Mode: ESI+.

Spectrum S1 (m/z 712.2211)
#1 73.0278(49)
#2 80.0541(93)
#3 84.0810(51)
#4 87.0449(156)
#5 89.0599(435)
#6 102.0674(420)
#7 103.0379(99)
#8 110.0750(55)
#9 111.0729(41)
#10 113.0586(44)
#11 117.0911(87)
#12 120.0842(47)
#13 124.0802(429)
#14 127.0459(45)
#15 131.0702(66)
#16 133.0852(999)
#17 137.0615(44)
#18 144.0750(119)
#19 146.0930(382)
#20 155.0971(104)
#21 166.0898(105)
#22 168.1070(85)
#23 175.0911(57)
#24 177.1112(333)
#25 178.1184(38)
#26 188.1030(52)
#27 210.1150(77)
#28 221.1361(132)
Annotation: By mass alone: 133.0852 C6H13O3+, 131.0702 C6H11O3+, 117.0911 C6H13O2+, 89.0599 C4H9O2+, 84.0810 C5H10N+. Often a marker: 133.0852 (polyethylene glycol unit), 89.0599 (polyethylene glycol unit); isomers are possible. Retention time: 291 s.

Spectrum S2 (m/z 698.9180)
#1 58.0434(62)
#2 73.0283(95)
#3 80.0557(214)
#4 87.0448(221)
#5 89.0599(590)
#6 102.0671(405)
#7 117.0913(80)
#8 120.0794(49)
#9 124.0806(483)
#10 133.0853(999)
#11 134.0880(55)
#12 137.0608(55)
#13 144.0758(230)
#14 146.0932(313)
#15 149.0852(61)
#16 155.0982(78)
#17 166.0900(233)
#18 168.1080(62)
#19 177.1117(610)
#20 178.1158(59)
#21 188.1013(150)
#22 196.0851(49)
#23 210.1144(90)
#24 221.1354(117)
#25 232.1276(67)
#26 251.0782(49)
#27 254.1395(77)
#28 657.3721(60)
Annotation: By mass alone: 133.0853 C6H13O3+, 89.0599 C4H9O2+, 73.0283 C3H5O2+. Often a marker: 133.0853 (polyethylene glycol unit), 89.0599 (polyethylene glycol unit); isomers are possible. Retention time: 295 s.

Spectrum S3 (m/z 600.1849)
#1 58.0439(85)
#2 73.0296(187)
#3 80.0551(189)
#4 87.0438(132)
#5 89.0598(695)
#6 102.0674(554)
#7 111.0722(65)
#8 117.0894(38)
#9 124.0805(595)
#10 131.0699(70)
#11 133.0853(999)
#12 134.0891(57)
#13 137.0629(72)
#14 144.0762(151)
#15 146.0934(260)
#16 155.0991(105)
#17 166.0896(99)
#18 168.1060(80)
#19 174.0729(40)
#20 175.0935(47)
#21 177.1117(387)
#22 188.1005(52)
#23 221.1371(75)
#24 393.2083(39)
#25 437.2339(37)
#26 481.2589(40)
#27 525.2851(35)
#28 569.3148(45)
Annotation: By mass alone: 144.0762 C5H10N3O2+, 133.0853 C6H13O3+, 131.0699 C6H11O3+, 89.0598 C4H9O2+, 87.0438 C4H7O2+. Often a marker: 133.0853 (polyethylene glycol unit), 89.0598 (polyethylene glycol unit); isomers are possible. Retention time: 291 s.

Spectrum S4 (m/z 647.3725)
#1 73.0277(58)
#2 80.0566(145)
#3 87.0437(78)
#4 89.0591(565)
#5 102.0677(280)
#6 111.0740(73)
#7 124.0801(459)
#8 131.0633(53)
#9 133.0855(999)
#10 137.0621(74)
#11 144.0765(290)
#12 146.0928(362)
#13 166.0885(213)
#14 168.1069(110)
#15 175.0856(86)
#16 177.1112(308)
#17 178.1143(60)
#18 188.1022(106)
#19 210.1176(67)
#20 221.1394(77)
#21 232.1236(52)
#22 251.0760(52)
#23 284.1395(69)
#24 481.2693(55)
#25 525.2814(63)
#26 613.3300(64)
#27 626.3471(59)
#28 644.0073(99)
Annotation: By mass alone: 144.0765 C5H10N3O2+, 133.0855 C6H13O3+, 89.0591 C4H9O2+, 87.0437 C4H7O2+. Often a marker: 133.0855 (polyethylene glycol unit), 89.0591 (polyethylene glycol unit); isomers are possible. Retention time: 297 s.

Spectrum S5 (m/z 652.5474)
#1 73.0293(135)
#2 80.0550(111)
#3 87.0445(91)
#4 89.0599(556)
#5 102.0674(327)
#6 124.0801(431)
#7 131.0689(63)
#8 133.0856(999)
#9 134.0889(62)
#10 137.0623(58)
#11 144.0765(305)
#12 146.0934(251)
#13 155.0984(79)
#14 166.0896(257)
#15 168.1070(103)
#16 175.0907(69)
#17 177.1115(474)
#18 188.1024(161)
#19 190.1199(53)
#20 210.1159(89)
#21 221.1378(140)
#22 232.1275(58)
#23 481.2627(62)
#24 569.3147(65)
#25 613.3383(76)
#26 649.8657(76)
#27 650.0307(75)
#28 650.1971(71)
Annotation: By mass alone: 144.0765 C5H10N3O2+, 133.0856 C6H13O3+, 89.0599 C4H9O2+. Often a marker: 133.0856 (polyethylene glycol unit), 89.0599 (polyethylene glycol unit); isomers are possible. Retention time: 292 s.

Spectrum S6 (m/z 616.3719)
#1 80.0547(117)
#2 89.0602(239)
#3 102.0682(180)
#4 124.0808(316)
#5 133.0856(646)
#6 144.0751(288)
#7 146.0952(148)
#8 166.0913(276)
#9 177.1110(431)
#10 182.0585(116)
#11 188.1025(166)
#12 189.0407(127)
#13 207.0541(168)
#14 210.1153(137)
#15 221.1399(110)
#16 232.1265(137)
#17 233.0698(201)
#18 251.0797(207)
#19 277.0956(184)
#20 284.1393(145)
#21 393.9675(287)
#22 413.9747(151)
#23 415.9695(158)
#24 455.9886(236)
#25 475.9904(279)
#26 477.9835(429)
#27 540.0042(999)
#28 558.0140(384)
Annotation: By mass alone: 133.0856 C6H13O3+. Often a marker: 133.0856 (polyethylene glycol unit); isomers are possible. Retention time: 294 s.

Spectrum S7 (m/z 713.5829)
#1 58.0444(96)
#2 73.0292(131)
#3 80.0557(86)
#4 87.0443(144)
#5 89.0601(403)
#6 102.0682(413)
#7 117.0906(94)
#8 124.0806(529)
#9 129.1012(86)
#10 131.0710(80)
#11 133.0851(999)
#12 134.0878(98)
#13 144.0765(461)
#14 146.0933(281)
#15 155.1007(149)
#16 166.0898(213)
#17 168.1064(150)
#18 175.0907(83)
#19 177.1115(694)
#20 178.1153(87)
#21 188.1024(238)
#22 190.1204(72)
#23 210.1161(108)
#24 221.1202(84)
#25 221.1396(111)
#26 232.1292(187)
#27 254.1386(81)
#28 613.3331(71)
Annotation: By mass alone: 144.0765 C5H10N3O2+, 117.0906 C6H13O2+, 87.0443 C4H7O2+. Retention time: 295 s.

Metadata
Species: Homo sapiens
Mass spectrometer: impact
Material: intestinal biopsy
Clinical group: inflammatory bowel disease
